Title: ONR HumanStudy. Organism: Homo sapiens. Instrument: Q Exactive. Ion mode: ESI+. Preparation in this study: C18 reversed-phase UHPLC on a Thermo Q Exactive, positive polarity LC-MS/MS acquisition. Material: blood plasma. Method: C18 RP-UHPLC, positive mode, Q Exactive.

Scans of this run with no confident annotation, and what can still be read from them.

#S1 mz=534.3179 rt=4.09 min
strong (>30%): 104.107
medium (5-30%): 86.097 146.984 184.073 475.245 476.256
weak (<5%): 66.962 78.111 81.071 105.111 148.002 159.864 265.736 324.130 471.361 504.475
A weak lead: LPC 16:0;O, C24H50NO8P, [M+Na]+.
Peak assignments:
  86.097 C5H12N+
  104.107 C5H14NO+
  146.984 C4H4O4P+
  475.245 C21H41NaO8P+ (C3H9N lost)

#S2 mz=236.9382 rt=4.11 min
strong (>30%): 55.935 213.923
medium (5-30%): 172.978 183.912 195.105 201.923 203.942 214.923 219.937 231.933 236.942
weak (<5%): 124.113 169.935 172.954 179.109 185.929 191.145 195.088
Likely inorganic or metal-containing ion.

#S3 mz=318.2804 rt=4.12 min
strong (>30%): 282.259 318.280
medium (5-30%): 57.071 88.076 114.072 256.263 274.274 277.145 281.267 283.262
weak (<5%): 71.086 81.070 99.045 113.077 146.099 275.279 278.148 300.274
Mass differences fit 2 H2O to 282.259. Fragments with one fitting formula: 88.076 C4H10NO+, 71.086 C5H11+, 57.071 C4H9+. No formula scored well. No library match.

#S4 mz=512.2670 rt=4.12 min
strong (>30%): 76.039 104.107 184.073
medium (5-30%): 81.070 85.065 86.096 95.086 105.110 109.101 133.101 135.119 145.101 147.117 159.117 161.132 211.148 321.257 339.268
Fragments with one fitting formula: 161.132 C12H17+, 159.117 C12H15+, 147.117 C11H15+, 145.101 C11H13+, 133.101 C10H13+, 109.101 C8H13+, 104.107 C5H14NO+, 95.086 C7H11+, 86.096 C5H12N+, 81.070 C6H9+, 76.039 C2H6NO2+. Often a marker: 104.107 (choline); isomers are possible. Candidate ion formulas, none certain: C26H42NO7S+ (87% of fragment height). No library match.

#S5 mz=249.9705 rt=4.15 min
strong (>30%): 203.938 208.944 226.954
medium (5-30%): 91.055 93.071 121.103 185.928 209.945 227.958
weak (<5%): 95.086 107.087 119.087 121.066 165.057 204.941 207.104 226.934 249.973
No formula scored well. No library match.

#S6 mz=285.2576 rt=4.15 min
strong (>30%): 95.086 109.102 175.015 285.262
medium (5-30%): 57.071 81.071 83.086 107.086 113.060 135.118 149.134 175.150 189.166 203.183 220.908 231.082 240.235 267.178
Ion formula probably C21H33+. This scan alone may not settle the call. Much of the strong signal is not assigned to this ion.

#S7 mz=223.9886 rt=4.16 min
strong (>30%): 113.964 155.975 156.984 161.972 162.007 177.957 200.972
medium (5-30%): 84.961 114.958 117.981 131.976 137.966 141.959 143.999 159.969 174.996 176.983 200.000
Likely inorganic or metal-containing ion. This scan alone may not settle the call.

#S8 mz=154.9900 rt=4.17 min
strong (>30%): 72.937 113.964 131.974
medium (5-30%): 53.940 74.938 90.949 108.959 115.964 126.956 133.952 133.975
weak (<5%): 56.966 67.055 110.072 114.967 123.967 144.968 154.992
Likely inorganic or metal-containing ion.
